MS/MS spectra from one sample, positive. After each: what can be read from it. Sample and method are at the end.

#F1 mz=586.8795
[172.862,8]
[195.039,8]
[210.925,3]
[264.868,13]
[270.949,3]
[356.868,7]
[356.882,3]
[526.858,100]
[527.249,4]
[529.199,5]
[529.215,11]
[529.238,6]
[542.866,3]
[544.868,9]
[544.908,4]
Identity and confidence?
Reads as inorganic or metal-containing ion. (p = 0.80). Eluted at 0.9 min.

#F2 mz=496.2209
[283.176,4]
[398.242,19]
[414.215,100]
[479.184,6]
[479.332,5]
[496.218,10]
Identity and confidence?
Tentative formulas, best first: C21H38NO10S+ (score 0.25, explains 82%). Eluted at 0.6 min.

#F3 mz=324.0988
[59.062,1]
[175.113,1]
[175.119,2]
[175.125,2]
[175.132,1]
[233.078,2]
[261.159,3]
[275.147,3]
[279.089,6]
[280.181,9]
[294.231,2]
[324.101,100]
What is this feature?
Ion formula C17H19KNO3+; adduct and structure open. This ion alone may not settle the call. Eluted at 0.6 min.

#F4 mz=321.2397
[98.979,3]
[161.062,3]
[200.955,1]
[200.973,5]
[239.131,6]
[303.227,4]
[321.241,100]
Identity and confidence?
Ion formula probably C18H34NaO3+. This ion alone may not settle the call. Eluted at 1.0 min.

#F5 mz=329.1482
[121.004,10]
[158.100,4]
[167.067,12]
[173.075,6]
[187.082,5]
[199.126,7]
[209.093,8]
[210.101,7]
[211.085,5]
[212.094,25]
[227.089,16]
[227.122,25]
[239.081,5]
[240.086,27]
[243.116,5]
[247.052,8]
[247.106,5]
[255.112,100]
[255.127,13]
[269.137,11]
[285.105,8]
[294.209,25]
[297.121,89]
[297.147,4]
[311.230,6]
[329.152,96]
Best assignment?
C18H21N2O4+; most likely C18H20N2O4 as [M+H]+. No structure assigned. Eluted at 0.5 min.

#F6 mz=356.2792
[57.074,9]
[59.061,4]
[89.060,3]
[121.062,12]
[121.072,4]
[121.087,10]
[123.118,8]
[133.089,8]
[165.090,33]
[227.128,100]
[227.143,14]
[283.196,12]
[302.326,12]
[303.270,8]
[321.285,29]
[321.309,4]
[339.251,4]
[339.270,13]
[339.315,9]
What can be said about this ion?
Ion formula C20H38NO4+; adduct and structure open. Eluted at 1.3 min.

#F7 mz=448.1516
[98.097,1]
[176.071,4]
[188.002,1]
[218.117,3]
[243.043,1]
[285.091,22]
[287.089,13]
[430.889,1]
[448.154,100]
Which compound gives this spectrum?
Likely Aripiprazole, O=C1CCc2ccc(OCCCCN3CCN(c4cccc(Cl)c4Cl)CC3)cc2N1 (C23H27Cl2N3O2, [M+H]+). A better scan would help confirm this. (p = 0.74). Eluted at 1.0 min.
Annotated peaks: 448.154 C23H28Cl2N3O2+ (precursor); 285.091 C14H19Cl2N2+ (*CCCCN1CCN(c2cccc(Cl)c2Cl)CC1); 218.117 C13H16NO2+ (*CCCCOc1ccc2c(c1)NC(=O)CC2); 176.071 C10H10NO2+ (*COc1ccc2c(c1)NC(=O)CC2); 98.097 C6H12N+
Structure candidates for C23H27Cl2N3O2 [M+H]+, most likely first: Aripiprazole, O=C1CCc2ccc(OCCCCN3CCN(c4cccc(Cl)c4Cl)CC3)cc2N1 (0.74); something else (0.26)

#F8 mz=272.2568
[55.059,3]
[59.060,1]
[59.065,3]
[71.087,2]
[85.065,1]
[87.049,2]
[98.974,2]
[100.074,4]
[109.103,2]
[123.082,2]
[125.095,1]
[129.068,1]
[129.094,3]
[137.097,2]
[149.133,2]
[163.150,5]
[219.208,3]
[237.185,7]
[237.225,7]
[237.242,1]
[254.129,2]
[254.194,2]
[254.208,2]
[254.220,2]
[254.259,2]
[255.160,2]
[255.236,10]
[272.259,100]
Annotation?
Ion formula probably C16H34NO2+. Eluted at 1.7 min.

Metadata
Organism: Homo sapiens
Study design: Plasma from patients with treatment-resistant depression undergoing electroconvulsive therapy was profiled by untargeted LC-MS. Samples were taken before the first ECT treatment and about 3 weeks later, before the tenth treatment, to look for biomarkers of treatment response.
Sample: treatment: electroconvulsive therapy; method: QTOF positive mode; clinical group: treatment-resistant depression; time: about 3 weeks, before tenth ECT; material: blood plasma
Project: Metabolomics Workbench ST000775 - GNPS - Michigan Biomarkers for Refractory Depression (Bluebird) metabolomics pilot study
Tags: Metabolomics Workbench, ST000775, MS analysis
Accession: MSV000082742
